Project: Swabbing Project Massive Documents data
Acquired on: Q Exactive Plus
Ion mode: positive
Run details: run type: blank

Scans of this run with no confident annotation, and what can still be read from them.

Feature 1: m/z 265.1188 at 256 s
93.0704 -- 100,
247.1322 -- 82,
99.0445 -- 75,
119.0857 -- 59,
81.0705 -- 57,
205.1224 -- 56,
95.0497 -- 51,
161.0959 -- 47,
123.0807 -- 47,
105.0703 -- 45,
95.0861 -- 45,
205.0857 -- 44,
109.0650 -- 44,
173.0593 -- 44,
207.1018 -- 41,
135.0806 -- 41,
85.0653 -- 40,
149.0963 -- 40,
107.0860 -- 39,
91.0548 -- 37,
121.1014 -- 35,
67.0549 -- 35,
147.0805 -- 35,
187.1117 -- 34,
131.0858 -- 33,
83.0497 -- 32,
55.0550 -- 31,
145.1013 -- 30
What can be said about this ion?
[M+H]+ of C13H16N2O4, probably Phenylacetylglutamine, NC(=O)CCC(NC(=O)Cc1ccccc1)C(=O)O. Likely class: Carboxylic acids and derivatives. A better scan would help confirm this.
Candidates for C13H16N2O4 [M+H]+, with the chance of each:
  Phenylacetylglutamine, NC(=O)CCC(NC(=O)Cc1ccccc1)C(=O)O, p=0.75
  none of these, p=0.25
Fragment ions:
  m/z 55.0550 C4H7+
  m/z 67.0549 C5H7+ (loss of C8H10N2O4)
  m/z 81.0705 C6H9+ (loss of C7H8N2O4)
  m/z 83.0497 C5H7O+ (loss of C8H10N2O3)
  m/z 85.0653 C5H9O+ (loss of C8H8N2O3)
  m/z 91.0548 C7H7+ benzyl/tropylium
  m/z 93.0704 C7H9+ (loss of C6H8N2O4)
  m/z 95.0497 C6H7O+ (loss of C7H10N2O3)
  m/z 95.0861 C7H11+ (loss of C6H6N2O4)
  m/z 99.0445 C5H7O2+ (loss of C8H10N2O2)
  m/z 105.0703 C8H9+ (loss of C5H8N2O4)
  m/z 107.0860 C8H11+ (loss of C5H6N2O4)
  m/z 109.0650 C7H9O+ (loss of C6H8N2O3)
  m/z 119.0857 C9H11+ (loss of C4H6N2O4)
  m/z 121.1014 C9H13+ (loss of C4H4N2O4)
  m/z 123.0807 C8H11O+ (loss of C5H6N2O3)
  m/z 131.0858 C10H11+ (loss of C3H6N2O4)
  m/z 135.0806 C9H11O+ (loss of C4H6N2O3)
  m/z 145.1013 C11H13+ (loss of C2H4N2O4)
  m/z 147.0805 C10H11O+ (loss of C3H6N2O3)
  m/z 149.0963 C10H13O+ (loss of C3H4N2O3)
  m/z 161.0959 C11H13O+ (loss of C2H4N2O3)
  m/z 173.0593 C11H9O2+ (loss of C2H8N2O2)
  m/z 205.0857 C12H13O3+ (loss of CH4N2O)
  m/z 207.1018 C12H15O3+ (loss of CH2N2O)

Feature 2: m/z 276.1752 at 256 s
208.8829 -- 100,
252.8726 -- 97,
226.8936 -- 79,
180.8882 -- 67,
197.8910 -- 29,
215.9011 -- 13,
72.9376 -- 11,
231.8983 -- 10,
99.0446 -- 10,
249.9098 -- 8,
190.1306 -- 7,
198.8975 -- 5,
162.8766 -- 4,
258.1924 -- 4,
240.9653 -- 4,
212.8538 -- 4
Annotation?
Tentative composition C20H22N+. Much of the strong signal is not assigned to this ion.

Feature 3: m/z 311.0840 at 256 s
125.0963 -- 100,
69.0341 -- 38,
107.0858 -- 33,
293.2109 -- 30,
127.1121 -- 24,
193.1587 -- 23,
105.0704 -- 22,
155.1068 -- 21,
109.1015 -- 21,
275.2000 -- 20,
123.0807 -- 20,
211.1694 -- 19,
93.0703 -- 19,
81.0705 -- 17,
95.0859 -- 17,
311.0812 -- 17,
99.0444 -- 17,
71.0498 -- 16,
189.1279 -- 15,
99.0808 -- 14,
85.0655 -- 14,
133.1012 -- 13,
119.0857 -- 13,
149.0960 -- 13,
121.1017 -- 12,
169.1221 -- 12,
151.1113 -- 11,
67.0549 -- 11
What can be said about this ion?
Tentatively Sulfadimethoxine, COc1cc(NS(=O)(=O)c2ccc(N)cc2)nc(OC)n1 or a related isomer (C12H14N4O4S, [M+H]+). A better scan would help confirm this.
Candidates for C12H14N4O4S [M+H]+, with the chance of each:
  Sulfadimethoxine, COc1cc(NS(=O)(=O)c2ccc(N)cc2)nc(OC)n1, p=0.27
  Sulfadoxine, COc1ncnc(NS(=O)(=O)c2ccc(N)cc2)c1OC, p=0.06
  sulphamoprine, COc1cc(OC)nc(NS(=O)(=O)c2ccc(N)cc2)n1, p=0.04
  none of these, p=0.63
Fragment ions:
  m/z 67.0549 C5H7+
  m/z 69.0341 C4H5O+
  m/z 71.0498 C4H7O+
  m/z 81.0705 C6H9+
  m/z 85.0655 C5H9O+
  m/z 93.0703 C7H9+
  m/z 95.0859 C7H11+
  m/z 99.0444 C5H7O2+
  m/z 99.0808 C6H11O+
  m/z 105.0704 C8H9+
  m/z 107.0858 C8H11+
  m/z 109.1015 C8H13+
  m/z 119.0857 C9H11+ (loss of C3H4N4O4S)
  m/z 121.1017 C9H13+ (loss of C3H2N4O4S)
  m/z 123.0807 C8H11O+ (loss of C4H4N4O3S)
  m/z 125.0963 C8H13O+ (loss of C4H2N4O3S)
  m/z 133.1012 C10H13+ (loss of C2H2N4O4S)
  m/z 149.0960 C10H13O+ (loss of C2H2N4O3S)
  m/z 151.1113 C10H15O+ (loss of C2N4O3S)
  m/z 155.1068 C9H15O2+ (loss of C3N4O2S)
  m/z 311.0812 C12H15N4O4S+ (precursor)

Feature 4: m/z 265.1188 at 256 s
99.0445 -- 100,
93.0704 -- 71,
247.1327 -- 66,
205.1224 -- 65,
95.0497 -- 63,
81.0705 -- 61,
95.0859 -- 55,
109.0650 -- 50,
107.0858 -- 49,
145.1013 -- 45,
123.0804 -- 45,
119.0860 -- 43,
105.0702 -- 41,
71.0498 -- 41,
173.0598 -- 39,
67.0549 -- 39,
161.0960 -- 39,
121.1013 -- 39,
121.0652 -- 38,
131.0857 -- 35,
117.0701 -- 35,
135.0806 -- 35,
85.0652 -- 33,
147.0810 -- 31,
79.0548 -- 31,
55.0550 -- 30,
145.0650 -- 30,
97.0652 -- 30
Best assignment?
[M+H]+ of C13H16N2O4, probably Phenylacetylglutamine, NC(=O)CCC(NC(=O)Cc1ccccc1)C(=O)O. Likely class: Carboxylic acids and derivatives. A better scan would help confirm this.
Candidates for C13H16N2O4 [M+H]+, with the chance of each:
  Phenylacetylglutamine, NC(=O)CCC(NC(=O)Cc1ccccc1)C(=O)O, p=0.73
  none of these, p=0.27
Fragment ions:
  m/z 55.0550 C4H7+
  m/z 67.0549 C5H7+ (loss of C8H10N2O4)
  m/z 71.0498 C4H7O+ (loss of C9H10N2O3)
  m/z 79.0548 C6H7+ (loss of C7H10N2O4)
  m/z 81.0705 C6H9+ (loss of C7H8N2O4)
  m/z 85.0652 C5H9O+ (loss of C8H8N2O3)
  m/z 93.0704 C7H9+ (loss of C6H8N2O4)
  m/z 95.0497 C6H7O+ (loss of C7H10N2O3)
  m/z 95.0859 C7H11+ (loss of C6H6N2O4)
  m/z 97.0652 C6H9O+ (loss of C7H8N2O3)
  m/z 99.0445 C5H7O2+ (loss of C8H10N2O2)
  m/z 105.0702 C8H9+ (loss of C5H8N2O4)
  m/z 107.0858 C8H11+ (loss of C5H6N2O4)
  m/z 109.0650 C7H9O+ (loss of C6H8N2O3)
  m/z 117.0701 C9H9+ (loss of C4H8N2O4)
  m/z 119.0860 C9H11+ (loss of C4H6N2O4)
  m/z 121.0652 C8H9O+ (loss of C5H8N2O3)
  m/z 121.1013 C9H13+ (loss of C4H4N2O4)
  m/z 123.0804 C8H11O+ (loss of C5H6N2O3)
  m/z 131.0857 C10H11+ (loss of C3H6N2O4)
  m/z 135.0806 C9H11O+ (loss of C4H6N2O3)
  m/z 145.0650 C10H9O+ (loss of C3H8N2O3)
  m/z 145.1013 C11H13+ (loss of C2H4N2O4)
  m/z 147.0810 C10H11O+ (loss of C3H6N2O3)
  m/z 161.0960 C11H13O+ (loss of C2H4N2O3)
  m/z 173.0598 C11H9O2+ (loss of C2H8N2O2)

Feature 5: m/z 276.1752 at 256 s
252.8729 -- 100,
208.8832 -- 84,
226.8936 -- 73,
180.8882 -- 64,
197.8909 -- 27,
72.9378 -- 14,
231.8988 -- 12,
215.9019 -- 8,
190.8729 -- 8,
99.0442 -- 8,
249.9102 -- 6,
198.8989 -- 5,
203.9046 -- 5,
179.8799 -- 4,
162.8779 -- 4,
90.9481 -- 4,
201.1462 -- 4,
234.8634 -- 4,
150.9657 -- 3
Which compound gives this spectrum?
Tentative composition C20H22N+. Much of the strong signal is not assigned to this ion.

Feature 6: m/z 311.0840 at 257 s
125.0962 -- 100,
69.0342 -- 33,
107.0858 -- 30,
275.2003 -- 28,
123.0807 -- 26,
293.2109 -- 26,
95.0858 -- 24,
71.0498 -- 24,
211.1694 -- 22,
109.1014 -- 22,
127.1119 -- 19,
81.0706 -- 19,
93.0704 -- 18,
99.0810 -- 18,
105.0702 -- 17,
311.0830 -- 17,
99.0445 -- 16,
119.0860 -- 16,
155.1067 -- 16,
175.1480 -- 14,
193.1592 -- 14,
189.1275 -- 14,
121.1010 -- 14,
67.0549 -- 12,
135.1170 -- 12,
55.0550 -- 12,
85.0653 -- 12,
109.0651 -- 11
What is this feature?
Tentatively Sulfadimethoxine, COc1cc(NS(=O)(=O)c2ccc(N)cc2)nc(OC)n1 or a related isomer (C12H14N4O4S, [M+H]+). A better scan would help confirm this.
Candidates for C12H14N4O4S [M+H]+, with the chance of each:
  Sulfadimethoxine, COc1cc(NS(=O)(=O)c2ccc(N)cc2)nc(OC)n1, p=0.27
  Sulfadoxine, COc1ncnc(NS(=O)(=O)c2ccc(N)cc2)c1OC, p=0.06
  sulphamoprine, COc1cc(OC)nc(NS(=O)(=O)c2ccc(N)cc2)n1, p=0.04
  none of these, p=0.63
Fragment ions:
  m/z 55.0550 C4H7+
  m/z 67.0549 C5H7+
  m/z 69.0342 C4H5O+
  m/z 71.0498 C4H7O+
  m/z 81.0706 C6H9+
  m/z 85.0653 C5H9O+
  m/z 93.0704 C7H9+
  m/z 95.0858 C7H11+
  m/z 99.0445 C5H7O2+
  m/z 99.0810 C6H11O+
  m/z 105.0702 C8H9+
  m/z 107.0858 C8H11+
  m/z 109.0651 C7H9O+
  m/z 109.1014 C8H13+
  m/z 119.0860 C9H11+ (loss of C3H4N4O4S)
  m/z 121.1010 C9H13+ (loss of C3H2N4O4S)
  m/z 123.0807 C8H11O+ (loss of C4H4N4O3S)
  m/z 125.0962 C8H13O+ (loss of C4H2N4O3S)
  m/z 135.1170 C10H15+ (loss of C2N4O4S)
  m/z 155.1067 C9H15O2+ (loss of C3N4O2S)
  m/z 189.1275 C11H15N3+•
  m/z 311.0830 C12H15N4O4S+ (precursor)

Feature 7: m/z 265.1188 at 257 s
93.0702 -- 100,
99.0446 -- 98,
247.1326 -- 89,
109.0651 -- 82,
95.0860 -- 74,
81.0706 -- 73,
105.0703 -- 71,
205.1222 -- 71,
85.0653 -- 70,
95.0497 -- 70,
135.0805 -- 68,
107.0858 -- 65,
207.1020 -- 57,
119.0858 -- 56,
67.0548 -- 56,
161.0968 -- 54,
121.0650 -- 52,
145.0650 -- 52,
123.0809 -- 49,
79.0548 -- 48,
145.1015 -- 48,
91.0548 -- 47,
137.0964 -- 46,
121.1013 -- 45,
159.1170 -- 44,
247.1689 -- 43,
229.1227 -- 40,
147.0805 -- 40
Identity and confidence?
[M+H]+ of C13H16N2O4, probably Phenylacetylglutamine, NC(=O)CCC(NC(=O)Cc1ccccc1)C(=O)O. Likely class: Carboxylic acids and derivatives. A better scan would help confirm this.
Candidates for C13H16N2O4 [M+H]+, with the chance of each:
  Phenylacetylglutamine, NC(=O)CCC(NC(=O)Cc1ccccc1)C(=O)O, p=0.75
  none of these, p=0.25
Fragment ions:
  m/z 67.0548 C5H7+ (loss of C8H10N2O4)
  m/z 79.0548 C6H7+ (loss of C7H10N2O4)
  m/z 81.0706 C6H9+ (loss of C7H8N2O4)
  m/z 85.0653 C5H9O+ (loss of C8H8N2O3)
  m/z 91.0548 C7H7+ benzyl/tropylium
  m/z 93.0702 C7H9+ (loss of C6H8N2O4)
  m/z 95.0497 C6H7O+ (loss of C7H10N2O3)
  m/z 95.0860 C7H11+ (loss of C6H6N2O4)
  m/z 99.0446 C5H7O2+ (loss of C8H10N2O2)
  m/z 105.0703 C8H9+ (loss of C5H8N2O4)
  m/z 107.0858 C8H11+ (loss of C5H6N2O4)
  m/z 109.0651 C7H9O+ (loss of C6H8N2O3)
  m/z 119.0858 C9H11+ (loss of C4H6N2O4)
  m/z 121.0650 C8H9O+ (loss of C5H8N2O3)
  m/z 121.1013 C9H13+ (loss of C4H4N2O4)
  m/z 123.0809 C8H11O+ (loss of C5H6N2O3)
  m/z 135.0805 C9H11O+ (loss of C4H6N2O3)
  m/z 137.0964 C9H13O+ (loss of C4H4N2O3)
  m/z 145.0650 C10H9O+ (loss of C3H8N2O3)
  m/z 145.1015 C11H13+ (loss of C2H4N2O4)
  m/z 147.0805 C10H11O+ (loss of C3H6N2O3)
  m/z 159.1170 C12H15+ (loss of CH2N2O4)
  m/z 161.0968 C11H13O+ (loss of C2H4N2O3)
  m/z 207.1020 C12H15O3+ (loss of CH2N2O)

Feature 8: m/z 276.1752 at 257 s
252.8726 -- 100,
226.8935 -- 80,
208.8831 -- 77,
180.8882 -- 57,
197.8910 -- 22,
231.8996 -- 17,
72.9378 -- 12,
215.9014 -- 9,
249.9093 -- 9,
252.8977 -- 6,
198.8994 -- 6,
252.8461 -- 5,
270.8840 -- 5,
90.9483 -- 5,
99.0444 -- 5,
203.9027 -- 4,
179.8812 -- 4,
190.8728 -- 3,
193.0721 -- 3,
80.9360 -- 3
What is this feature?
Tentative composition C20H22N+. Much of the strong signal is not assigned to this ion.

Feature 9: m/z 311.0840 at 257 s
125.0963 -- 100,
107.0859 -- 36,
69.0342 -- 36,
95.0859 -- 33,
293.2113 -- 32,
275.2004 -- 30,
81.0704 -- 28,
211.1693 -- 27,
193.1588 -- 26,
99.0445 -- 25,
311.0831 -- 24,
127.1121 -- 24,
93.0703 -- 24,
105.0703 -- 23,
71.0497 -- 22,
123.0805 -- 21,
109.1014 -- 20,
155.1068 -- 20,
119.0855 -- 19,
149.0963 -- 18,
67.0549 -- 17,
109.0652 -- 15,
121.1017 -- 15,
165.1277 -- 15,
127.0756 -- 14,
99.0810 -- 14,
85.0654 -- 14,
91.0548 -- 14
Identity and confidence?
Tentatively Sulfadimethoxine, COc1cc(NS(=O)(=O)c2ccc(N)cc2)nc(OC)n1 or a related isomer (C12H14N4O4S, [M+H]+). A better scan would help confirm this.
Candidates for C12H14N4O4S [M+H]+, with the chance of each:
  Sulfadimethoxine, COc1cc(NS(=O)(=O)c2ccc(N)cc2)nc(OC)n1, p=0.31
  Sulfadoxine, COc1ncnc(NS(=O)(=O)c2ccc(N)cc2)c1OC, p=0.06
  sulphamoprine, COc1cc(OC)nc(NS(=O)(=O)c2ccc(N)cc2)n1, p=0.05
  none of these, p=0.58
Fragment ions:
  m/z 67.0549 C5H7+
  m/z 69.0342 C4H5O+
  m/z 71.0497 C4H7O+
  m/z 81.0704 C6H9+
  m/z 85.0654 C5H9O+
  m/z 91.0548 C7H7+
  m/z 93.0703 C7H9+
  m/z 95.0859 C7H11+
  m/z 99.0445 C5H7O2+
  m/z 99.0810 C6H11O+
  m/z 105.0703 C8H9+
  m/z 107.0859 C8H11+
  m/z 109.0652 C7H9O+
  m/z 109.1014 C8H13+
  m/z 119.0855 C9H11+ (loss of C3H4N4O4S)
  m/z 121.1017 C9H13+ (loss of C3H2N4O4S)
  m/z 123.0805 C8H11O+ (loss of C4H4N4O3S)
  m/z 125.0963 C8H13O+ (loss of C4H2N4O3S)
  m/z 127.0756 C7H11O2+ (loss of C5H4N4O2S)
  m/z 149.0963 C10H13O+ (loss of C2H2N4O3S)
  m/z 155.1068 C9H15O2+ (loss of C3N4O2S)
  m/z 311.0831 C12H15N4O4S+ (precursor)

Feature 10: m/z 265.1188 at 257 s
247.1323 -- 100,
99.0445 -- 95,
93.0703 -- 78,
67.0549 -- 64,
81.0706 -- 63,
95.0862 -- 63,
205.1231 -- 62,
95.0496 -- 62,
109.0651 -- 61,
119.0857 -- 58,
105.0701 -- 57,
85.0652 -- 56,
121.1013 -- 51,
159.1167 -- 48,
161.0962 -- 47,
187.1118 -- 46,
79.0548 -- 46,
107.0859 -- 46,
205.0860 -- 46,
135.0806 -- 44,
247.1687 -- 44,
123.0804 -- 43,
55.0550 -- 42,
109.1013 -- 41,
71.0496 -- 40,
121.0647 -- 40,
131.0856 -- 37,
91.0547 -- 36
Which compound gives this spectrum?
Composition C13H17N2O4+; not identified further. Likely class: Carboxylic acids and derivatives. A better scan would help confirm this.
Fragment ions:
  m/z 55.0550 C4H7+
  m/z 67.0549 C5H7+ (loss of C8H10N2O4)
  m/z 71.0496 C4H7O+ (loss of C9H10N2O3)
  m/z 79.0548 C6H7+ (loss of C7H10N2O4)
  m/z 81.0706 C6H9+ (loss of C7H8N2O4)
  m/z 85.0652 C5H9O+ (loss of C8H8N2O3)
  m/z 91.0547 C7H7+ (loss of C6H10N2O4)
  m/z 93.0703 C7H9+ (loss of C6H8N2O4)
  m/z 95.0496 C6H7O+ (loss of C7H10N2O3)
  m/z 95.0862 C7H11+ (loss of C6H6N2O4)
  m/z 99.0445 C5H7O2+ (loss of C8H10N2O2)
  m/z 105.0701 C8H9+ (loss of C5H8N2O4)
  m/z 107.0859 C8H11+ (loss of C5H6N2O4)
  m/z 109.0651 C7H9O+ (loss of C6H8N2O3)
  m/z 109.1013 C8H13+ (loss of C5H4N2O4)
  m/z 119.0857 C9H11+ (loss of C4H6N2O4)
  m/z 121.0647 C8H9O+ (loss of C5H8N2O3)
  m/z 121.1013 C9H13+ (loss of C4H4N2O4)
  m/z 123.0804 C8H11O+ (loss of C5H6N2O3)
  m/z 131.0856 C10H11+ (loss of C3H6N2O4)
  m/z 135.0806 C9H11O+ (loss of C4H6N2O3)
  m/z 159.1167 C12H15+ (loss of CH2N2O4)
  m/z 161.0962 C11H13O+ (loss of C2H4N2O3)
  m/z 205.0860 C12H13O3+ (loss of CH4N2O)

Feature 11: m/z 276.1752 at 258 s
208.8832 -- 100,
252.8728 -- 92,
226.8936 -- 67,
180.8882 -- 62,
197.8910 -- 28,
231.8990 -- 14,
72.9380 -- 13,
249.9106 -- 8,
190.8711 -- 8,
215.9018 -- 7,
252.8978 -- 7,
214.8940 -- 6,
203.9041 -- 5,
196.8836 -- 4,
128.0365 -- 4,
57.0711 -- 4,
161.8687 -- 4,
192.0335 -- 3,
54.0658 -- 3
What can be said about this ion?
Tentative composition C20H22N+. Much of the strong signal is not assigned to this ion.

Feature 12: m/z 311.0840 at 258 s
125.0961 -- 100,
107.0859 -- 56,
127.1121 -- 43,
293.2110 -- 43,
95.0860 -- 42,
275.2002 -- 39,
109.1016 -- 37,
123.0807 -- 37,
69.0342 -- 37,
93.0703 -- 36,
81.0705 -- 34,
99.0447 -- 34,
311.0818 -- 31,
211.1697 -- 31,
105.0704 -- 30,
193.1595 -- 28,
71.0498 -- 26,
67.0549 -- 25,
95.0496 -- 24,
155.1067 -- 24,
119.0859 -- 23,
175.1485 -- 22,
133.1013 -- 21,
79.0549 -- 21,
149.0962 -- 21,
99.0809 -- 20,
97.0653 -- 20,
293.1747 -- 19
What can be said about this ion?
Tentatively Sulfadimethoxine, COc1cc(NS(=O)(=O)c2ccc(N)cc2)nc(OC)n1 or a related isomer (C12H14N4O4S, [M+H]+). A better scan would help confirm this.
Candidates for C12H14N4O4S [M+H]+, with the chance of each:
  Sulfadimethoxine, COc1cc(NS(=O)(=O)c2ccc(N)cc2)nc(OC)n1, p=0.31
  Sulfadoxine, COc1ncnc(NS(=O)(=O)c2ccc(N)cc2)c1OC, p=0.06
  sulphamoprine, COc1cc(OC)nc(NS(=O)(=O)c2ccc(N)cc2)n1, p=0.05
  none of these, p=0.58
Fragment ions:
  m/z 67.0549 C5H7+
  m/z 69.0342 C4H5O+
  m/z 71.0498 C4H7O+
  m/z 79.0549 C6H7+
  m/z 81.0705 C6H9+
  m/z 93.0703 C7H9+
  m/z 95.0496 C6H7O+
  m/z 95.0860 C7H11+
  m/z 97.0653 C6H9O+
  m/z 99.0447 C5H7O2+
  m/z 99.0809 C6H11O+
  m/z 105.0704 C8H9+
  m/z 107.0859 C8H11+
  m/z 109.1016 C8H13+
  m/z 119.0859 C9H11+ (loss of C3H4N4O4S)
  m/z 123.0807 C8H11O+ (loss of C4H4N4O3S)
  m/z 125.0961 C8H13O+ (loss of C4H2N4O3S)
  m/z 133.1013 C10H13+ (loss of C2H2N4O4S)
  m/z 149.0962 C10H13O+ (loss of C2H2N4O3S)
  m/z 155.1067 C9H15O2+ (loss of C3N4O2S)
  m/z 311.0818 C12H15N4O4S+ (precursor)

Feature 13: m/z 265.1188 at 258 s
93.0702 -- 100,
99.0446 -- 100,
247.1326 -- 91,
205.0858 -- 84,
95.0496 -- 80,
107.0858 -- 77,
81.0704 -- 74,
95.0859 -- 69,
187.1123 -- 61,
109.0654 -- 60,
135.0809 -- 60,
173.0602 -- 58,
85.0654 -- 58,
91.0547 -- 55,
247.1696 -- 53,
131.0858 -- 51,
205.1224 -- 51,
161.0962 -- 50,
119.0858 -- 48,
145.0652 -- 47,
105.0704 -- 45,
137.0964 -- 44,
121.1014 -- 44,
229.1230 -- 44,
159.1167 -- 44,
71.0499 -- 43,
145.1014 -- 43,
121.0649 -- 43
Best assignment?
[M+H]+ of C13H16N2O4, probably Phenylacetylglutamine, NC(=O)CCC(NC(=O)Cc1ccccc1)C(=O)O. Likely class: Carboxylic acids and derivatives. A better scan would help confirm this.
Candidates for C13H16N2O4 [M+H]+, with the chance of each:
  Phenylacetylglutamine, NC(=O)CCC(NC(=O)Cc1ccccc1)C(=O)O, p=0.73
  NC(=O)CCC(NC(=O)C=CC1C=CC=C1)C(=O)O (in silico), p=0.03
  none of these, p=0.24
Fragment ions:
  m/z 71.0499 C4H7O+ (loss of C9H10N2O3)
  m/z 81.0704 C6H9+ (loss of C7H8N2O4)
  m/z 85.0654 C5H9O+ (loss of C8H8N2O3)
  m/z 91.0547 C7H7+ benzyl/tropylium
  m/z 93.0702 C7H9+ (loss of C6H8N2O4)
  m/z 95.0496 C6H7O+ (loss of C7H10N2O3)
  m/z 95.0859 C7H11+ (loss of C6H6N2O4)
  m/z 99.0446 C5H7O2+ (loss of C8H10N2O2)
  m/z 105.0704 C8H9+ (loss of C5H8N2O4)
  m/z 107.0858 C8H11+ (loss of C5H6N2O4)
  m/z 109.0654 C7H9O+ (loss of C6H8N2O3)
  m/z 119.0858 C9H11+ (loss of C4H6N2O4)
  m/z 121.0649 C8H9O+ (loss of C5H8N2O3)
  m/z 121.1014 C9H13+ (loss of C4H4N2O4)
  m/z 131.0858 C10H11+ (loss of C3H6N2O4)
  m/z 135.0809 C9H11O+ (loss of C4H6N2O3)
  m/z 137.0964 C9H13O+ (loss of C4H4N2O3)
  m/z 145.0652 C10H9O+ (loss of C3H8N2O3)
  m/z 145.1014 C11H13+ (loss of C2H4N2O4)
  m/z 159.1167 C12H15+ (loss of CH2N2O4)
  m/z 161.0962 C11H13O+ (loss of C2H4N2O3)
  m/z 173.0602 C11H9O2+ (loss of C2H8N2O2)
  m/z 205.0858 C12H13O3+ (loss of CH4N2O)

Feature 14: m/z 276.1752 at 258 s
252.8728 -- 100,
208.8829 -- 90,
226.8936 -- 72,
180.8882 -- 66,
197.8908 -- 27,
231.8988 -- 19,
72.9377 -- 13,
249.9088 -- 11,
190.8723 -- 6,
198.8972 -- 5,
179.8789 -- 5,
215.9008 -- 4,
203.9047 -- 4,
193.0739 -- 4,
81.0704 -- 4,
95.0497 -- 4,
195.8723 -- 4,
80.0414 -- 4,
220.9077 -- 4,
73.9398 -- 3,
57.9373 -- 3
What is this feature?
Tentative composition C20H22N+. Much of the strong signal is not assigned to this ion.

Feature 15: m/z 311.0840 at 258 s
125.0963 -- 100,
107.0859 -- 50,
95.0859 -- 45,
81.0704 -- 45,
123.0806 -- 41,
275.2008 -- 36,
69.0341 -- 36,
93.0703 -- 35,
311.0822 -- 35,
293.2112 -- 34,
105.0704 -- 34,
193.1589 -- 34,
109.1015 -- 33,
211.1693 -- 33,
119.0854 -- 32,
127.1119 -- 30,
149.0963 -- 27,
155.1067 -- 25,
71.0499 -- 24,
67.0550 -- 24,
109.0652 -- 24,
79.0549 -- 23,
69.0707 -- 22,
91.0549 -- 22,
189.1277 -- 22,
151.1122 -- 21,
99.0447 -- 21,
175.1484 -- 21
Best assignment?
Tentatively Sulfadimethoxine, COc1cc(NS(=O)(=O)c2ccc(N)cc2)nc(OC)n1 or a related isomer (C12H14N4O4S, [M+H]+). A better scan would help confirm this.
Candidates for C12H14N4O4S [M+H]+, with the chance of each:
  Sulfadimethoxine, COc1cc(NS(=O)(=O)c2ccc(N)cc2)nc(OC)n1, p=0.27
  Sulfadoxine, COc1ncnc(NS(=O)(=O)c2ccc(N)cc2)c1OC, p=0.06
  sulphamoprine, COc1cc(OC)nc(NS(=O)(=O)c2ccc(N)cc2)n1, p=0.04
  none of these, p=0.63
Fragment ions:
  m/z 67.0550 C5H7+
  m/z 69.0341 C4H5O+
  m/z 69.0707 C5H9+
  m/z 71.0499 C4H7O+
  m/z 79.0549 C6H7+
  m/z 81.0704 C6H9+
  m/z 91.0549 C7H7+
  m/z 93.0703 C7H9+
  m/z 95.0859 C7H11+
  m/z 99.0447 C5H7O2+
  m/z 105.0704 C8H9+
  m/z 107.0859 C8H11+
  m/z 109.0652 C7H9O+
  m/z 109.1015 C8H13+
  m/z 119.0854 C9H11+ (loss of C3H4N4O4S)
  m/z 123.0806 C8H11O+ (loss of C4H4N4O3S)
  m/z 125.0963 C8H13O+ (loss of C4H2N4O3S)
  m/z 149.0963 C10H13O+ (loss of C2H2N4O3S)
  m/z 151.1122 C10H15O+ (loss of C2N4O3S)
  m/z 155.1067 C9H15O2+ (loss of C3N4O2S)
  m/z 311.0822 C12H15N4O4S+ (precursor)

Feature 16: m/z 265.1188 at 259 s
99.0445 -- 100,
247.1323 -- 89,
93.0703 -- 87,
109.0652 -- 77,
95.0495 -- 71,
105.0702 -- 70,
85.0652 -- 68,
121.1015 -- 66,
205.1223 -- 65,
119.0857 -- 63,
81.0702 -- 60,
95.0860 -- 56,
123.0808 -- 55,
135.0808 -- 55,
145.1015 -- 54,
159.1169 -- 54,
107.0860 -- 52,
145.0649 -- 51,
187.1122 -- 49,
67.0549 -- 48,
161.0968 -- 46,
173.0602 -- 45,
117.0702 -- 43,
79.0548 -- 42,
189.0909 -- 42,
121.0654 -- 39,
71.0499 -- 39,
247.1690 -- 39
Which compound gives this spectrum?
[M+H]+ of C13H16N2O4, probably Phenylacetylglutamine, NC(=O)CCC(NC(=O)Cc1ccccc1)C(=O)O. Likely class: Carboxylic acids and derivatives. A better scan would help confirm this.
Candidates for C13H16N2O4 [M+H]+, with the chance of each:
  Phenylacetylglutamine, NC(=O)CCC(NC(=O)Cc1ccccc1)C(=O)O, p=0.73
  none of these, p=0.27
Fragment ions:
  m/z 67.0549 C5H7+ (loss of C8H10N2O4)
  m/z 71.0499 C4H7O+ (loss of C9H10N2O3)
  m/z 79.0548 C6H7+ (loss of C7H10N2O4)
  m/z 81.0702 C6H9+ (loss of C7H8N2O4)
  m/z 85.0652 C5H9O+ (loss of C8H8N2O3)
  m/z 93.0703 C7H9+ (loss of C6H8N2O4)
  m/z 95.0495 C6H7O+ (loss of C7H10N2O3)
  m/z 95.0860 C7H11+ (loss of C6H6N2O4)
  m/z 99.0445 C5H7O2+ (loss of C8H10N2O2)
  m/z 105.0702 C8H9+ (loss of C5H8N2O4)
  m/z 107.0860 C8H11+ (loss of C5H6N2O4)
  m/z 109.0652 C7H9O+ (loss of C6H8N2O3)
  m/z 117.0702 C9H9+ (loss of C4H8N2O4)
  m/z 119.0857 C9H11+ (loss of C4H6N2O4)
  m/z 121.0654 C8H9O+ (loss of C5H8N2O3)
  m/z 121.1015 C9H13+ (loss of C4H4N2O4)
  m/z 123.0808 C8H11O+ (loss of C5H6N2O3)
  m/z 135.0808 C9H11O+ (loss of C4H6N2O3)
  m/z 145.0649 C10H9O+ (loss of C3H8N2O3)
  m/z 145.1015 C11H13+ (loss of C2H4N2O4)
  m/z 159.1169 C12H15+ (loss of CH2N2O4)
  m/z 161.0968 C11H13O+ (loss of C2H4N2O3)
  m/z 173.0602 C11H9O2+ (loss of C2H8N2O2)
  m/z 189.0909 C12H13O2+ (loss of CH4N2O2)

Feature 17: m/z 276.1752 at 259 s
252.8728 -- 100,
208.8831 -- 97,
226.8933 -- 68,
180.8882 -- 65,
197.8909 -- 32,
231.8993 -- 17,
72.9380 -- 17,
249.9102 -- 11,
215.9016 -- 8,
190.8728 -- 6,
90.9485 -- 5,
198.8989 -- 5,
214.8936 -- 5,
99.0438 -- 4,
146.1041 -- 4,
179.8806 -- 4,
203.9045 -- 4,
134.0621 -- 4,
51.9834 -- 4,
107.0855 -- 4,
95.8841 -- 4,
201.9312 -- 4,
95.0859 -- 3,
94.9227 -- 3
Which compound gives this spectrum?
Tentative composition C20H22N+. Much of the strong signal is not assigned to this ion.

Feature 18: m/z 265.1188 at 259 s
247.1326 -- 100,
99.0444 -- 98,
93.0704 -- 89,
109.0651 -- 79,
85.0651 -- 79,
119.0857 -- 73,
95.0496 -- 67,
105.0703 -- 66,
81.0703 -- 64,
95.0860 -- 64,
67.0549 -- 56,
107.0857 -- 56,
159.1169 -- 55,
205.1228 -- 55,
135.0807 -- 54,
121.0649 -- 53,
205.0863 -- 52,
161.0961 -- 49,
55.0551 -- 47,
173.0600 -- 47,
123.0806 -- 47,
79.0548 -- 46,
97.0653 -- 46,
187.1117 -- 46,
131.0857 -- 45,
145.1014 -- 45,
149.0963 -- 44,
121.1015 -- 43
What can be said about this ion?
Composition C13H17N2O4+; not identified further. Likely class: Carboxylic acids and derivatives. A better scan would help confirm this.
Fragment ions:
  m/z 55.0551 C4H7+
  m/z 67.0549 C5H7+ (loss of C8H10N2O4)
  m/z 79.0548 C6H7+ (loss of C7H10N2O4)
  m/z 81.0703 C6H9+ (loss of C7H8N2O4)
  m/z 85.0651 C5H9O+ (loss of C8H8N2O3)
  m/z 93.0704 C7H9+ (loss of C6H8N2O4)
  m/z 95.0496 C6H7O+ (loss of C7H10N2O3)
  m/z 95.0860 C7H11+ (loss of C6H6N2O4)
  m/z 97.0653 C6H9O+ (loss of C7H8N2O3)
  m/z 99.0444 C5H7O2+ (loss of C8H10N2O2)
  m/z 105.0703 C8H9+ (loss of C5H8N2O4)
  m/z 107.0857 C8H11+ (loss of C5H6N2O4)
  m/z 109.0651 C7H9O+ (loss of C6H8N2O3)
  m/z 119.0857 C9H11+ (loss of C4H6N2O4)
  m/z 121.0649 C8H9O+ (loss of C5H8N2O3)
  m/z 121.1015 C9H13+ (loss of C4H4N2O4)
  m/z 123.0806 C8H11O+ (loss of C5H6N2O3)
  m/z 131.0857 C10H11+ (loss of C3H6N2O4)
  m/z 135.0807 C9H11O+ (loss of C4H6N2O3)
  m/z 145.1014 C11H13+ (loss of C2H4N2O4)
  m/z 149.0963 C10H13O+ (loss of C3H4N2O3)
  m/z 159.1169 C12H15+ (loss of CH2N2O4)
  m/z 161.0961 C11H13O+ (loss of C2H4N2O3)
  m/z 173.0600 C11H9O2+ (loss of C2H8N2O2)
  m/z 205.0863 C12H13O3+ (loss of CH4N2O)

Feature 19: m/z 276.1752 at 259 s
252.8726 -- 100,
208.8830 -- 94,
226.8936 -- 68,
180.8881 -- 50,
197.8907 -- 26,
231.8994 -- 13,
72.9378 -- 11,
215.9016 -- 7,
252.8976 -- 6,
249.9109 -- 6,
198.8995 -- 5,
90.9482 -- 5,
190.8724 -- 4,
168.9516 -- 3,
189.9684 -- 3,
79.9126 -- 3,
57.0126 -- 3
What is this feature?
Tentative composition C20H22N+. Much of the strong signal is not assigned to this ion.
